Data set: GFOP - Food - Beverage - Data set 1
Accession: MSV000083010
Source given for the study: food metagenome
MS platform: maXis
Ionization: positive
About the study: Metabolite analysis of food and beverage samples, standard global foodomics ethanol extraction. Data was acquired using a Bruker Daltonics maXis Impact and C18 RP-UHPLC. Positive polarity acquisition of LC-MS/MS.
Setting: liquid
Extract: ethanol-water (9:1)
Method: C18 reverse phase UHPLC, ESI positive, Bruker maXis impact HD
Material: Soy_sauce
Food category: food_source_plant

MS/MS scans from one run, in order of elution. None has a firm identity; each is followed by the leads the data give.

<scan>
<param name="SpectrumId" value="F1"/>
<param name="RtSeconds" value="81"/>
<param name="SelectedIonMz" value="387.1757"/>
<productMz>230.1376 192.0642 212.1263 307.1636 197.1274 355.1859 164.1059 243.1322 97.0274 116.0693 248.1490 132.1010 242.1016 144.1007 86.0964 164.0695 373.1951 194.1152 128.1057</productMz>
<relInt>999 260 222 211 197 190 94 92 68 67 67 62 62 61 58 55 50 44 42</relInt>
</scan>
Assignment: Tentative formulas, best first: C17H27N2O8+, score 0.11. Fragments with one fitting formula: 116.0693 C5H10NO2+, 86.0964 C5H12N+.

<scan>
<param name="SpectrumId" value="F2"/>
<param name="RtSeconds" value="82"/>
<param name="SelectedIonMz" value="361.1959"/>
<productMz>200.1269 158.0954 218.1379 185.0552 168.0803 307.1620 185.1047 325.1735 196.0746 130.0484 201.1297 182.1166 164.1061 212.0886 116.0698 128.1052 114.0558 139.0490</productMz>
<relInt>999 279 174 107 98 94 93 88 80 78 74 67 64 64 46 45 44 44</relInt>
<ann>"C10H18NO3+" "C11H12N+" "C10H20NO4+" "C7H9N2O4+" "C12H10N+" "C16H23N2O4+ (loss of 3 H2O)" "C12H13N2+" "C16H25N2O5+ (loss of 2 H2O)" "C13H10NO+" "C5H8NO3+" "" "C10H16NO2+" "C10H14NO+" "C10H14NO4+" "C5H10NO2+" "C7H14NO+" "" "C6H7N2O2+"</ann>
</scan>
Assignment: Likely formula C16H28N2O7 ([M+H]+, ion C16H29N2O7+).

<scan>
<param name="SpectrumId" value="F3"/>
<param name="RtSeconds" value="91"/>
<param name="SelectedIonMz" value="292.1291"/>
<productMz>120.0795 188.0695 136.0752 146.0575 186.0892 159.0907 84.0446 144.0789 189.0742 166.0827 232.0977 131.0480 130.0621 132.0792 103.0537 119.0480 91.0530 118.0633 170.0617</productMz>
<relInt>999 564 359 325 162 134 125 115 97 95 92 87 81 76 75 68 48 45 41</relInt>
<ann>"C8H10N+" "C11H10NO2+" "C8H10NO+" "" "C12H12NO+" "C10H11N2+" "C4H6NO+" "C10H10N+" "" "" "" "C9H7O+" "" "C9H10N+" "C8H7+" "C8H7O+" "C7H7+" "C8H8N+" ""</ann>
</scan>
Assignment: Composition C14H18N3O4+; not identified further. Class: Carboxylic acids and derivatives. A better scan would help confirm this.
Ranked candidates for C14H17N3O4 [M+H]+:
  NC(CO)C(=O)NC(Cc1c[nH]c2ccccc12)C(=O)O, p=0.30
  Trp-Ser, NC(Cc1c[nH]c2ccccc12)C(=O)NC(CO)C(=O)O, p=0.03
  none of these, p=0.67

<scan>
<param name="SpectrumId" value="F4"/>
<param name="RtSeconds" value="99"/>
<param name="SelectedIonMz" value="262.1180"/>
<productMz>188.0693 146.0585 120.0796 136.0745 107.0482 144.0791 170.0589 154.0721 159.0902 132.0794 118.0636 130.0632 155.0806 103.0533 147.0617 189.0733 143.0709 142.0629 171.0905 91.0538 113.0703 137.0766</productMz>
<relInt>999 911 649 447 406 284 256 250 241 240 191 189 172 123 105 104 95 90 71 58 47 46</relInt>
<ann>"C11H10NO2+ (loss of C2H6N2O)" "C9H8NO+" "C8H10N+" "C8H10NO+" "C7H7O+" "C10H10N+" "C11H8NO+ (loss of C2H8N2O2)" "C7H10N2O2+•" "C10H11N2+" "C9H10N+" "C8H8N+" "C9H8N+" "C7H11N2O2+" "C8H7+" "" "" "" "C10H8N+" "C11H11N2+ (loss of C2H5NO3)" "C7H7+" "C5H9N2O+" ""</ann>
</scan>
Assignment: Likely Glycyl-tryptophan, NCC(=O)NC(Cc1c[nH]c2ccccc12)C(=O)O or a close isomer (C13H15N3O3, [M+H]+).
Ranked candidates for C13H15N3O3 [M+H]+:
  Glycyl-tryptophan, NCC(=O)NC(Cc1c[nH]c2ccccc12)C(=O)O, p=0.72
  none of these, p=0.28

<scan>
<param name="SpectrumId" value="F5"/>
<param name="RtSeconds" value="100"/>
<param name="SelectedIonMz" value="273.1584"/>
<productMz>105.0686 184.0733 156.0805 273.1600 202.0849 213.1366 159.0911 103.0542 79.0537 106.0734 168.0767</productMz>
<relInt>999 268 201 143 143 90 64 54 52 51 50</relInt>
<ann>"C8H9+" "C12H10NO+ (loss of C4H11NO)" "C11H10N+" "C16H21N2O2+ precursor" "C12H12NO2+ (loss of C4H9N)" "C14H17N2+ (loss of C2H4O2)" "C10H11N2+" "C8H7+" "C6H7+" "" ""</ann>
</scan>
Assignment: Best ion formula, uncertain: C16H21N2O2+.

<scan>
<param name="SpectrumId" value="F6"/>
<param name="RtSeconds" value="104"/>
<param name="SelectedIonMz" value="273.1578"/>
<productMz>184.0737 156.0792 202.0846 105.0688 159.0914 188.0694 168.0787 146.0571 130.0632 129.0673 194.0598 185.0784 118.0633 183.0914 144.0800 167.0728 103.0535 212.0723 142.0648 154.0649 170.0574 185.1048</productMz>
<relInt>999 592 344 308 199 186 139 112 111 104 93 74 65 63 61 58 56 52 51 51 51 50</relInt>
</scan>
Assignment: Tentative formulas, best first: C16H21N2O2+, score 0.37. Fragments with one fitting formula: 156.0792 C11H10N+, 144.0800 C10H10N+, 142.0648 C10H8N+, 105.0688 C8H9+, 103.0535 C8H7+.

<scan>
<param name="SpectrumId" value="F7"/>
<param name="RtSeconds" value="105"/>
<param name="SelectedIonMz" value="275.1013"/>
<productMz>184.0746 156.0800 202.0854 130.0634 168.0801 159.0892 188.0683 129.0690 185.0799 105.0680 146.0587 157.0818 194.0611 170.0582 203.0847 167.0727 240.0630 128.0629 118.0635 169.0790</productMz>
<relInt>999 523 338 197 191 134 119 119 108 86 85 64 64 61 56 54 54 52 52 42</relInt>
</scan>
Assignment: Tentative formulas, best first: C14H15N2O4+, score 0.76. Top candidate: [M+H]+ of C14H14N2O4. Under C14H15N2O4+: peaks explained: 240.0630 C14H10NO3+, 202.0854 C12H12NO2+, 188.0683 C11H10NO2+, 184.0746 C12H10NO+, 170.0582 C11H8NO+, 168.0801 C12H10N+, 156.0800 C11H10N+, 146.0587 C9H8NO+, 130.0634 C9H8N+, 129.0690 C10H9+, 118.0635 C8H8N+, 105.0680 C8H9+.

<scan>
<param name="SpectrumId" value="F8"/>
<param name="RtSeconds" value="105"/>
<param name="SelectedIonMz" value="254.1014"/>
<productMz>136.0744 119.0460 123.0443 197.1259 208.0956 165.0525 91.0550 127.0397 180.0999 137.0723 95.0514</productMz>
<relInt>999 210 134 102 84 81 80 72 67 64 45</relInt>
<ann>"C8H10NO+" "" "" "" "C11H14NO3+ (loss of CH2O2)" "C9H9O3+ (loss of C3H7NO2)" "" "" "C10H14NO2+ (loss of C2H2O3)" "" ""</ann>
</scan>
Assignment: [M+H]+ of C12H15NO5; best candidate, uncertain: N-Lactoyl-tyrosine (N-Lac-Tyr), CC(O)C(=O)NC(Cc1ccc(O)cc1)C(=O)O.
Ranked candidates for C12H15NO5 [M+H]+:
  N-Lactoyl-tyrosine (N-Lac-Tyr), CC(O)C(=O)NC(Cc1ccc(O)cc1)C(=O)O, p=0.65
  none of these, p=0.35

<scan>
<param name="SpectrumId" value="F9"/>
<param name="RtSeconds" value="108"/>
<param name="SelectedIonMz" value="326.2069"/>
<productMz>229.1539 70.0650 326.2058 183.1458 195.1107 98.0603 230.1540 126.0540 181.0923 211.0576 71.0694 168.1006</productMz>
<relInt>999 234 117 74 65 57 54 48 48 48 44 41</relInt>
<ann>"C11H21N2O3+ (loss of C5H7NO)" "C4H8N+" "C16H28N3O4+ precursor" "" "C10H15N2O2+" "C5H8NO+" "" "C6H8NO2+" "" "" "" "C9H14NO2+"</ann>
</scan>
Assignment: Tentatively Pro-Pro-Ile, CCC(C)C(NC(=O)C1CCCN1C(=O)C1CCCN1)C(=O)O or a related isomer (C16H27N3O4, [M+H]+).
Ranked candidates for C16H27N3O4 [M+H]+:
  Pro-Pro-Ile, CCC(C)C(NC(=O)C1CCCN1C(=O)C1CCCN1)C(=O)O, p=0.09
  Pro-Pro-Leu, CC(C)CC(NC(=O)C1CCCN1C(=O)C1CCCN1)C(=O)O, p=0.08
  none of these, p=0.83

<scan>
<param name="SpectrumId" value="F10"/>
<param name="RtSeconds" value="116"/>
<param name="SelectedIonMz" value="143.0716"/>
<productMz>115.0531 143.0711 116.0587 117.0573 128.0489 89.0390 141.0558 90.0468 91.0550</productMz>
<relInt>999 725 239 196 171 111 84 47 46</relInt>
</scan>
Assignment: Neutral losses: 3 H2O to 89.0390. Fragments with one fitting formula: 128.0489 C9H6N+, 115.0531 C9H7+, 89.0390 C7H5+.

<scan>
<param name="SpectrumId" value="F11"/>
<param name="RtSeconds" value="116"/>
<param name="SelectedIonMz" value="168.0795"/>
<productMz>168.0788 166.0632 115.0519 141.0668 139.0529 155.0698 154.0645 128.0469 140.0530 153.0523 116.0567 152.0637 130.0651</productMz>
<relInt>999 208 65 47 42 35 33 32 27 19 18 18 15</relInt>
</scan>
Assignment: Best ion formula, uncertain: C12H10N+. A better scan would help confirm this.

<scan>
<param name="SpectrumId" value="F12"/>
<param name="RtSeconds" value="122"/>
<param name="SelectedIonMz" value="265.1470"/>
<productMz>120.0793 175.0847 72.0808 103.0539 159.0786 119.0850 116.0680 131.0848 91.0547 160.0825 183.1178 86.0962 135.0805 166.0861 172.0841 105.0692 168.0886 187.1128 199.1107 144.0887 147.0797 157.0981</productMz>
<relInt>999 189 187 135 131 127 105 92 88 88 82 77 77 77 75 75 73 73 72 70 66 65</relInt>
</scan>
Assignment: Tentative formulas, best first: C13H21N4S+, score 0.09. Fragments with one fitting formula: 131.0848 C10H11+, 120.0793 C8H10N+, 119.0850 C9H11+, 105.0692 C8H9+, 103.0539 C8H7+, 86.0962 C5H12N+, 72.0808 C4H10N+. Often a marker: 120.0793 (phenylalanine immonium); isomers are possible.

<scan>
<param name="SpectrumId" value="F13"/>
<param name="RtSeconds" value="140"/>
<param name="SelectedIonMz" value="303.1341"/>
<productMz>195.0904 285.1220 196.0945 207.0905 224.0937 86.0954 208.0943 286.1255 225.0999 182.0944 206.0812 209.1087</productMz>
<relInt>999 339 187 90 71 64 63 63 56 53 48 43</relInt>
<ann>"C13H11N2+" "C16H17N2O3+ (loss of H2O)" "" "C14H11N2+ (loss of C2H8O4)" "" "C5H12N+" "C11H14NO3+ (loss of C5H5NO)" "" "C14H13N2O+ (loss of C2H6O3)" "C13H12N+" "" ""</ann>
</scan>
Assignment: [M+H]+ of C16H18N2O4; best candidate, uncertain: Aspergillspin B, OCC(O)C(O)CC(O)c1nccc2c1[nH]c1ccccc12. Class: Harmala alkaloids.
Ranked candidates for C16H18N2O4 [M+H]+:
  Aspergillspin B, OCC(O)C(O)CC(O)c1nccc2c1[nH]c1ccccc12, p=0.62
  none of these, p=0.38

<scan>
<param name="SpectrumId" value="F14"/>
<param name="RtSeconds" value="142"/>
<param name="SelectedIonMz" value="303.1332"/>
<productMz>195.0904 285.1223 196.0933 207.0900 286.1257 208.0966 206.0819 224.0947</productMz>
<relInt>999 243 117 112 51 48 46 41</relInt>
<ann>"C13H11N2+" "C16H17N2O3+ (loss of H2O)" "" "C14H11N2+ (loss of C2H8O4)" "" "C11H14NO3+ (loss of C5H5NO)" "" ""</ann>
</scan>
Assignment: [M+H]+ of C16H18N2O4; best candidate, uncertain: Aspergillspin B, OCC(O)C(O)CC(O)c1nccc2c1[nH]c1ccccc12.
Ranked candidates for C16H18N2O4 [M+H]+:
  Aspergillspin B, OCC(O)C(O)CC(O)c1nccc2c1[nH]c1ccccc12, p=0.63
  none of these, p=0.37

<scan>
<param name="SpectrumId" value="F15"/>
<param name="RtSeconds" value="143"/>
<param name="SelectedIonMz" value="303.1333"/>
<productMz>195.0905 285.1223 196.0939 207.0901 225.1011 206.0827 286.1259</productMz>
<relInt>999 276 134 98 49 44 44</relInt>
<ann>"C13H11N2+" "C16H17N2O3+ (loss of H2O)" "" "C14H11N2+ (loss of C2H8O4)" "C14H13N2O+ (loss of C2H6O3)" "" ""</ann>
</scan>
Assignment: [M+H]+ of C16H18N2O4; best candidate, uncertain: Aspergillspin B, OCC(O)C(O)CC(O)c1nccc2c1[nH]c1ccccc12. Class: Harmala alkaloids.
Ranked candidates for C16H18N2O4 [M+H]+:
  Aspergillspin B, OCC(O)C(O)CC(O)c1nccc2c1[nH]c1ccccc12, p=0.63
  none of these, p=0.37

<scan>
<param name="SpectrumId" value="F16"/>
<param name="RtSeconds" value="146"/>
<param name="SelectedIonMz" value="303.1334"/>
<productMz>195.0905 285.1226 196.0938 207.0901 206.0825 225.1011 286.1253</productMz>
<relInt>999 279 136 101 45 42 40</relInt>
<ann>"C13H11N2+" "C16H17N2O3+ (loss of H2O)" "" "C14H11N2+ (loss of C2H8O4)" "" "C14H13N2O+ (loss of C2H6O3)" ""</ann>
</scan>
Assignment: [M+H]+ of C16H18N2O4; best candidate, uncertain: Aspergillspin B, OCC(O)C(O)CC(O)c1nccc2c1[nH]c1ccccc12.
Ranked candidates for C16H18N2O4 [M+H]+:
  Aspergillspin B, OCC(O)C(O)CC(O)c1nccc2c1[nH]c1ccccc12, p=0.63
  none of these, p=0.37

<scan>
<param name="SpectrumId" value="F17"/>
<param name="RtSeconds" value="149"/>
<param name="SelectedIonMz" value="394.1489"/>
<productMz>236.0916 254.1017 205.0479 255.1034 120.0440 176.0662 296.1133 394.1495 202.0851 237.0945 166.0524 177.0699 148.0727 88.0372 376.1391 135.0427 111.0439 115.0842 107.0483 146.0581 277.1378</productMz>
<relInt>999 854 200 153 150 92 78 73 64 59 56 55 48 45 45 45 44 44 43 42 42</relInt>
<ann>"" "C12H16NO5+" "C11H9O4+" "" "C7H6NO+" "" "" "C19H24NO8+ precursor" "C12H12NO2+" "" "" "" "" "" "" "C8H7O2+" "C6H7O2+" "" "C7H7O+" "C9H8NO+" ""</ann>
</scan>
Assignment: Best ion formula, uncertain: C19H24NO8+.

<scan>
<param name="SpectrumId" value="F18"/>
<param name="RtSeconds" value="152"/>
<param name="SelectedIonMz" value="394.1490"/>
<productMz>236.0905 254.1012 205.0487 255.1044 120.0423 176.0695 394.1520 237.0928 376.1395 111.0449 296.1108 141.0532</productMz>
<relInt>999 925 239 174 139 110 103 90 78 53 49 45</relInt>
<ann>"C12H14NO4+" "C12H16NO5+" "C11H9O4+" "" "C7H6NO+" "C10H10NO2+" "" "" "" "" "C14H18NO6+ (loss of C5H6O2)" "C7H9O3+"</ann>
</scan>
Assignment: Best ion formula, uncertain: C19H24NO8+.

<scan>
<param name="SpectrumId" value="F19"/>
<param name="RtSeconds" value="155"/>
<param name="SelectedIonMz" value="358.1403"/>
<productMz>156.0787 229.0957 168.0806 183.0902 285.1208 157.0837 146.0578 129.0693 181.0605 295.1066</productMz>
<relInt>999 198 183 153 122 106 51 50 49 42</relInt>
<ann>"C11H10N+" "C13H13N2O2+" "C12H10N+" "C12H11N2+" "C16H17N2O3+ (loss of C2H3NO2)" "" "C9H8NO+" "C10H9+" "C8H9N2O3+" "C17H15N2O3+ (loss of CH5NO2)"</ann>
</scan>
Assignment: Best ion formula, uncertain: C18H20N3O5+.

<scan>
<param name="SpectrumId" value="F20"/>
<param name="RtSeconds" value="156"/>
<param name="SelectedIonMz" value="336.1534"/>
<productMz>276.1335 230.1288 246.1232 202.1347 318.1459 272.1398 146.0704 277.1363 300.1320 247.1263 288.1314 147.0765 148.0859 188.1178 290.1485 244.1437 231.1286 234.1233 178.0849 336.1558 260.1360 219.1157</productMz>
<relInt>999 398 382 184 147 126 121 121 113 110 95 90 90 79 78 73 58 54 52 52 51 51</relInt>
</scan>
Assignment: Tentative formulas, best first: C16H22N3O5+, score 0.79. Top candidate: [M+H]+ of C16H21N3O5. Under C16H22N3O5+: fragments: 300.1320 C16H18N3O3+, 290.1485 C15H20N3O3+, 288.1314 C15H18N3O3+, 260.1360 C14H18N3O2+, 244.1437 C14H18N3O+, 178.0849 C10H12NO2+, 148.0859 C8H10N3+, 146.0704 C8H8N3+. Neutral losses: 2 H2O to 300.1320.

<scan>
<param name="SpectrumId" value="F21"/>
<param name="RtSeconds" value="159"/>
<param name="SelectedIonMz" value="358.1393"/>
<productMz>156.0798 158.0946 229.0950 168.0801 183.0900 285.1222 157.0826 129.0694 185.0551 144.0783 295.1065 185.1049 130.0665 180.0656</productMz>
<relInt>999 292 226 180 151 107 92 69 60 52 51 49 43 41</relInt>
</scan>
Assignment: Tentative formulas, best first: C18H20N3O5+, score 0.47. Neutral losses: C5H7NO3 to 229.0950. Fragments with one fitting formula: 158.0946 C11H12N+, 156.0798 C11H10N+, 129.0694 C10H9+.

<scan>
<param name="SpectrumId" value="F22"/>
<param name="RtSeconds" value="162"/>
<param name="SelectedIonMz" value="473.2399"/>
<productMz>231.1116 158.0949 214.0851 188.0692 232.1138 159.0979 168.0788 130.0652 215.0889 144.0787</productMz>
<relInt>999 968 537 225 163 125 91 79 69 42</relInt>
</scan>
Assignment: Fragments with one fitting formula: 158.0949 C11H12N+, 130.0652 C9H8N+.
